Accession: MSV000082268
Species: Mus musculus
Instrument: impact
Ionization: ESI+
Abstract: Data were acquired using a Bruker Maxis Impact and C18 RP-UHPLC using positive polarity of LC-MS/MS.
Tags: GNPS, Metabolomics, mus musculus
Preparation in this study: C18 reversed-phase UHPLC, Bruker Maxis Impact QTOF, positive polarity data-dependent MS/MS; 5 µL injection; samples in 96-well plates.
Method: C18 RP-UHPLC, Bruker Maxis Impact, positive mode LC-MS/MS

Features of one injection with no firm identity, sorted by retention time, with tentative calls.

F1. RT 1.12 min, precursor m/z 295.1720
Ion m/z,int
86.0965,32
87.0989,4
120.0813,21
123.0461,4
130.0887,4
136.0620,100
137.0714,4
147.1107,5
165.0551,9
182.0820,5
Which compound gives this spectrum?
Fragments with one fitting formula: 86.0965 C5H12N+. Commonly read as 86.0965 (leucine or isoleucine immonium), though other structures fit. Formula: undetermined. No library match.

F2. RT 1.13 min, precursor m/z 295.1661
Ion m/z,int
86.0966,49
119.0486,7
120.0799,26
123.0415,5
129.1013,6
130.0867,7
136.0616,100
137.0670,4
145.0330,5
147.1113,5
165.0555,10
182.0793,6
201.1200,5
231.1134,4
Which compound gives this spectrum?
The ion is C15H23N2O4+. A better scan would help confirm this.

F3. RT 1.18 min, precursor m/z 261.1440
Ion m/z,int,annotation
84.0452,100,
86.0967,53,C5H12N+ (loss of C6H9NO5)
87.0998,4,
102.0556,5,C4H8NO2+ (loss of C7H13NO3)
114.0541,13,C5H8NO2+ (loss of C6H13NO3)
130.0495,25,C5H8NO3+ (loss of C6H13NO2)
131.0019,4,
132.0796,10,C9H10N+ (loss of C2H11NO5)
132.1010,20,C6H14NO2+ (loss of C5H7NO3)
142.0503,41,C6H8NO3+ (loss of C5H13NO2)
144.0797,11,C10H10N+ (loss of CH11NO5)
152.1053,11,
156.0652,5,C7H10NO3+ (loss of C4H11NO2)
169.0862,11,C9H13O3+ (loss of C2H8N2O2)
170.1157,7,
197.1279,5,C10H17N2O2+ (loss of CH2O2 + H2O)
198.1121,29,C10H16NO3+ (loss of CH5NO2)
244.1175,15,C11H18NO5+ (loss of NH3)
Which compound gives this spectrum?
The ion is C11H21N2O5+. Likely class: Carboxylic acids and derivatives.

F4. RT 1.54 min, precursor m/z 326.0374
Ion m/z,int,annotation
190.0048,5,
195.0185,6,
232.0286,16,C9H6N5OS+ (loss of C2H6O2S)
233.0356,78,C9H7N5OS+•
234.0414,18,
235.0366,7,
246.0441,61,C10H8N5OS+ (loss of CH4O2S)
247.0474,5,
247.9801,9,
249.0347,5,
252.0011,11,C8H6N5OS2+ (loss of C3H6O2)
260.0240,32,C10H6N5O2S+ (loss of CH6OS)
261.0314,68,C10H7N5O2S+•
262.0294,11,
263.9997,32,C9H6N5OS2+ (loss of C2H6O2)
265.0074,23,C9H7N5OS2+•
265.9908,8,
275.9995,6,C10H6N5OS2+ (loss of CH6O2)
279.0253,15,
279.9961,100,
280.9919,5,
281.9948,10,
295.0186,32,C10H9N5O2S2+•
296.0189,5,
308.0261,49,C11H10N5O2S2+ (loss of H2O)
309.0214,6,
310.0233,6,
326.0396,29,precursor
Identity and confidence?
The ion is C11H12N5O3S2+.

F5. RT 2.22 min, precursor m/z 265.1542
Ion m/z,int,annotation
72.0823,44,
86.0979,6,
120.0802,100,C8H10N+ (loss of C6H11NO3)
121.0835,5,
150.0686,7,
166.0848,18,
Annotation?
Ion C14H21N2O3+, likely [M+H]+ of C14H20N2O3; structure open. Likely class: Carboxylic acids and derivatives. A better scan would help confirm this.

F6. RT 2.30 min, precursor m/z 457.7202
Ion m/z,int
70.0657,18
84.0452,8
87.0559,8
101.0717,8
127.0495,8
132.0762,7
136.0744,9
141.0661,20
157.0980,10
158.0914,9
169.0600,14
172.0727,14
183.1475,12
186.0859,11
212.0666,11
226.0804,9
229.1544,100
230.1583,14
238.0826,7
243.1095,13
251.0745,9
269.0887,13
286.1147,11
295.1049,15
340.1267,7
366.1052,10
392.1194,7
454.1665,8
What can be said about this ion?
Fragments with one fitting formula: 169.0600 C7H9N2O3+, 158.0914 C6H12N3O2+, 127.0495 C5H7N2O2+, 87.0559 C3H7N2O+, 70.0657 C4H8N+. Commonly read as 70.0657 (proline immonium), though other structures fit. Formula: undetermined. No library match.

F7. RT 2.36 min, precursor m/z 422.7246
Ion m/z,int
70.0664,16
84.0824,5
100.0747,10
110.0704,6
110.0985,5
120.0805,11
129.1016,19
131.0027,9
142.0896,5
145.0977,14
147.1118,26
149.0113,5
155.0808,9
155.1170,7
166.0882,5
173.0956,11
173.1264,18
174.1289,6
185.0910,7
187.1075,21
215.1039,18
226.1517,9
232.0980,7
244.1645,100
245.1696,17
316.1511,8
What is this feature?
Fragments with one fitting formula: 147.1118 C6H15N2O2+, 120.0805 C8H10N+, 110.0704 C5H8N3+. Formula: undetermined. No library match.

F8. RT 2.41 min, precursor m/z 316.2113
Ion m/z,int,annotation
72.0811,8,C4H10N+
81.0714,7,
84.0825,7,
86.0959,5,C5H12N+
102.0914,100,C5H12NO+
103.0966,7,
110.0715,6,
114.0921,9,
115.0396,10,C5H7O3+
123.1167,31,C9H15+ (loss of C7H15NO5)
128.1084,9,
159.1120,43,
184.1681,5,C11H22NO+ (loss of C5H8O4)
316.2115,15,precursor
Identity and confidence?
Ion C16H30NO5+, likely [M+H]+ of C16H29NO5; structure open. A better scan would help confirm this.
Possible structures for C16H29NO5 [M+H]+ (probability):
  COC(=O)CCC(=O)OCCN1C(C)(C)CC(O)CC1(C)C: 9%
  CC1(C)CC(OC(=O)CCCC(=O)O)CC(C)(C)N1CCO (in silico): 3%
  none of these: 88%

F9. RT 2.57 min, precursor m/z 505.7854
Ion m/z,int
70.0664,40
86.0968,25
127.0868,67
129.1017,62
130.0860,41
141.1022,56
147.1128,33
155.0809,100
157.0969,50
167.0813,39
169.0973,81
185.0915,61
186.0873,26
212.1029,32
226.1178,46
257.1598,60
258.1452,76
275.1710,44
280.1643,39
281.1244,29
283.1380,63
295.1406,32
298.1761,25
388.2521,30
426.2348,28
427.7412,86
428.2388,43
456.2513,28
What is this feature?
Fragments with one fitting formula: 141.1022 C7H13N2O+, 130.0860 C6H12NO2+, 127.0868 C6H11N2O+, 86.0968 C5H12N+. Commonly read as 86.0968 (leucine or isoleucine immonium), though other structures fit. Formula: undetermined. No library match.

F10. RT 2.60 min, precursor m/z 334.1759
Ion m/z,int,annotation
70.0662,42,
120.0805,14,C8H10N+
141.1014,36,C7H13N2O+ (loss of C10H11NO3)
166.0873,7,
169.0969,11,C8H13N2O2+ (loss of C9H11NO2)
263.1385,100,C14H19N2O3+ (loss of C3H5NO)
264.1418,13,
Best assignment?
Likely Ala-Pro-Phe, CC(N)C(=O)N1CCCC1C(=O)NC(Cc1ccccc1)C(=O)O or a close isomer (C17H23N3O4, [M+H]+). Likely class: Polypeptides.
Possible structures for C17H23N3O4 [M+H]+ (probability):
  Ala-Pro-Phe, CC(N)C(=O)N1CCCC1C(=O)NC(Cc1ccccc1)C(=O)O: 74%
  none of these: 26%

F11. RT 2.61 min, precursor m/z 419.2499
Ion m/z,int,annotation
72.0815,24,C4H10N+
86.0975,8,
98.0588,7,
116.0702,70,C5H10NO2+
117.0711,7,
129.1020,5,C6H13N2O+
132.1024,7,C6H14NO2+
143.0813,34,C6H11N2O2+
155.1178,10,C8H15N2O+
161.0917,54,C6H13N2O3+
162.0943,5,
171.0760,100,C7H11N2O3+
172.0799,6,
173.1281,46,C8H17N2O2+
174.1290,7,
183.1128,7,C9H15N2O2+
185.1628,5,
189.0858,49,C7H13N2O4+
190.0880,4,
201.1234,9,C9H17N2O3+
225.1244,4,
231.1691,33,C11H23N2O3+ (loss of C7H12N2O4)
232.1710,5,
242.1499,16,C11H20N3O3+ (loss of C7H15NO4)
270.1440,29,C12H20N3O4+ (loss of C6H15NO3)
271.1473,4,
401.2446,4,
Annotation?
[M+H]+ of C18H34N4O7; a weak lead is CC(C)CC(NC(=O)C(NC(=O)C(NC(=O)C(N)CO)C(C)O)C(C)C)C(=O)O or something close to it.
Possible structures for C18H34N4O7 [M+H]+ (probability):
  CC(C)CC(NC(=O)C(NC(=O)C(NC(=O)C(N)CO)C(C)O)C(C)C)C(=O)O: 22%
  CCC(C)C(NC(=O)C(NC(=O)C(NC(=O)C(N)CO)C(C)O)C(C)C)C(=O)O (in silico): 4%
  none of these: 74%

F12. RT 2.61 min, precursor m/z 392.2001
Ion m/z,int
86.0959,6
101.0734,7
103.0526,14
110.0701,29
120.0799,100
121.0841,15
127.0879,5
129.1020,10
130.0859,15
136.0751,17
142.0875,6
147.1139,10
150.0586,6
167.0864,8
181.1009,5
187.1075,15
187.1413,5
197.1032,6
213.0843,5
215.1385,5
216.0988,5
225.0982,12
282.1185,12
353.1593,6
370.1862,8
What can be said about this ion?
Fragments with one fitting formula: 120.0799 C8H10N+, 110.0701 C5H8N3+, 86.0959 C5H12N+. Commonly read as 120.0799 (phenylalanine immonium), 110.0701 (histidine immonium), though other structures fit. Formula: undetermined. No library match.

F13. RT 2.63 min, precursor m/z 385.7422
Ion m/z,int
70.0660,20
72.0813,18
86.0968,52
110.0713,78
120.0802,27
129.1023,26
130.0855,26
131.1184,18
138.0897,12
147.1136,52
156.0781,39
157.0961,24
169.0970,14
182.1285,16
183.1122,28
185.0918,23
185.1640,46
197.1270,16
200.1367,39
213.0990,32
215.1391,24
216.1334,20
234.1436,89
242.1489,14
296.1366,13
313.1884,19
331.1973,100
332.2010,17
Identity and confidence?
Fragments with one fitting formula: 131.1184 C6H15N2O+, 129.1023 C6H13N2O+, 120.0802 C8H10N+, 86.0968 C5H12N+, 72.0813 C4H10N+. Commonly read as 120.0802 (phenylalanine immonium), 86.0968 (leucine or isoleucine immonium), though other structures fit. Formula: undetermined. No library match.

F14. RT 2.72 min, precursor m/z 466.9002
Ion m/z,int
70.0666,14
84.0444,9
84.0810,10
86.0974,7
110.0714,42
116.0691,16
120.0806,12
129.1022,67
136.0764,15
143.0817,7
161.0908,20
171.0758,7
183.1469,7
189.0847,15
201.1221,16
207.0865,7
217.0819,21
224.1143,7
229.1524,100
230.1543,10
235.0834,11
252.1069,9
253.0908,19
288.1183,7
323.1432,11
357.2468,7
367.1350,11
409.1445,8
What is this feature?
Fragments with one fitting formula: 171.0758 C7H11N2O3+, 161.0908 C6H13N2O3+, 129.1022 C6H13N2O+, 120.0806 C8H10N+, 84.0810 C5H10N+, 84.0444 C4H6NO+. Formula: undetermined. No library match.

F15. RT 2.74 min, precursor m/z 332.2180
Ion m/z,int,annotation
70.0680,7,
72.0819,59,
74.0609,62,
84.0456,8,
86.0966,42,C5H12N+
110.0708,23,C5H8N3+
111.0901,8,
120.0799,20,C8H10N+
127.0867,8,C6H11N2O+
128.1067,81,C7H14NO+
132.1016,99,C6H14NO2+
136.0754,30,C8H10NO+ (loss of C7H20N2O4)
138.0901,17,C8H12NO+ (loss of C7H18N2O4)
141.1391,6,C8H17N2+ (loss of C7H13NO5)
143.1169,7,C7H15N2O+ (loss of C8H15NO4)
155.1168,17,C8H15N2O+ (loss of C7H15NO4)
156.0774,36,
169.1331,21,C9H17N2O+ (loss of C6H13NO4)
173.1281,79,C8H17N2O2+ (loss of C7H13NO3)
174.1317,8,
187.1431,61,C9H19N2O2+ (loss of C6H11NO3)
188.1482,7,
197.1273,14,C10H17N2O2+ (loss of C5H13NO3)
201.1241,18,
215.1385,29,C10H19N2O3+ (loss of C5H11NO2)
233.1490,100,C10H21N2O4+ (loss of C5H9NO)
234.1517,14,
253.1293,7,
Which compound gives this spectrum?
Ion C15H30N3O5+, likely [M+H]+ of C15H29N3O5; structure open. Likely class: Polypeptides.
Possible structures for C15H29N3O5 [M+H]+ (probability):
  Val-Thr-Ile, CCC(C)C(NC(=O)C(NC(=O)C(N)C(C)C)C(C)O)C(=O)O: 9%
  Val-Thr-Leu, CC(C)CC(NC(=O)C(NC(=O)C(N)C(C)C)C(C)O)C(=O)O: 4%
  none of these: 87%

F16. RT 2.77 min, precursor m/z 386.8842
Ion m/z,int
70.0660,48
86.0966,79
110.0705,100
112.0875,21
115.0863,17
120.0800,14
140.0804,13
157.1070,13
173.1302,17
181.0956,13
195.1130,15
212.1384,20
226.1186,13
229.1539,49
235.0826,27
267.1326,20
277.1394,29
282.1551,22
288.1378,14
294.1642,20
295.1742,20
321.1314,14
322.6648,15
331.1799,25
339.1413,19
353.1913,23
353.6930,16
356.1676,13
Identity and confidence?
Fragments with one fitting formula: 120.0800 C8H10N+, 115.0863 C5H11N2O+, 110.0705 C5H8N3+, 86.0966 C5H12N+. Commonly read as 110.0705 (histidine immonium), 86.0966 (leucine or isoleucine immonium), though other structures fit. Formula: undetermined. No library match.

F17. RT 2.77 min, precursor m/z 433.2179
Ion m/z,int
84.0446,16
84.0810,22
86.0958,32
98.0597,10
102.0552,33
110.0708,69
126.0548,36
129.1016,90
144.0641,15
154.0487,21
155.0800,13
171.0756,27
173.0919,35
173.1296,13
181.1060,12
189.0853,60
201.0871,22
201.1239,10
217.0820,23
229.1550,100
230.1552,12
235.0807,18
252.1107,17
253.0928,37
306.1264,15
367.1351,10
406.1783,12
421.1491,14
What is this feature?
Fragments with one fitting formula: 171.0756 C7H11N2O3+, 126.0548 C6H8NO2+, 110.0708 C5H8N3+, 102.0552 C4H8NO2+, 86.0958 C5H12N+, 84.0810 C5H10N+, 84.0446 C4H6NO+. Commonly read as 110.0708 (histidine immonium), 86.0958 (leucine or isoleucine immonium), 84.0810 (lysine or pipecolate immonium), though other structures fit. Formula: undetermined. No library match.

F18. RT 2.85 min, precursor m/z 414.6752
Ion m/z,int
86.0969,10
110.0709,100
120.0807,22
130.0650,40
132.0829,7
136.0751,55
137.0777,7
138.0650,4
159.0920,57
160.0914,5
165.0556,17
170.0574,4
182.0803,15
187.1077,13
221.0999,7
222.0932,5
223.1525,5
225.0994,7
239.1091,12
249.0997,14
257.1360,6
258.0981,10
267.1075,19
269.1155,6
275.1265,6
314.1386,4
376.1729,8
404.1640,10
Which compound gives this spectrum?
Fragments with one fitting formula: 130.0650 C9H8N+, 120.0807 C8H10N+, 86.0969 C5H12N+. Commonly read as 130.0650 (indole methylene), 120.0807 (phenylalanine immonium), though other structures fit. Formula: undetermined. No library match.

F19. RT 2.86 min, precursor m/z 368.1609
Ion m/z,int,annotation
84.0807,7,C5H10N+
86.1086,10,
110.0710,100,C5H8N3+
111.0523,8,
120.0810,19,C8H10N+
129.1024,12,C6H13N2O+
130.0659,10,
132.0826,11,
136.0789,10,
156.0759,40,C6H10N3O2+
159.0914,35,C10H11N2+
204.1369,7,C13H18NO+ (loss of C7H4N2O3)
239.1108,7,
255.0953,31,
322.2074,7,
324.2265,63,
326.2377,9,
Identity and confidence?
[M+H]+ of C20H21N3O4; a weak lead is Tryptophyltyrosine, NC(Cc1c[nH]c2ccccc12)C(=O)NC(Cc1ccc(O)cc1)C(=O)O or something close to it. Likely class: Carboxylic acids and derivatives. A better scan would help confirm this.
Possible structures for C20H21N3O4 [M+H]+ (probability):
  Tryptophyltyrosine, NC(Cc1c[nH]c2ccccc12)C(=O)NC(Cc1ccc(O)cc1)C(=O)O: 64%
  YW dipeptide, NC(Cc1ccc(O)cc1)C(=O)NC(Cc1c[nH]c2ccccc12)C(=O)O: 4%
  none of these: 32%
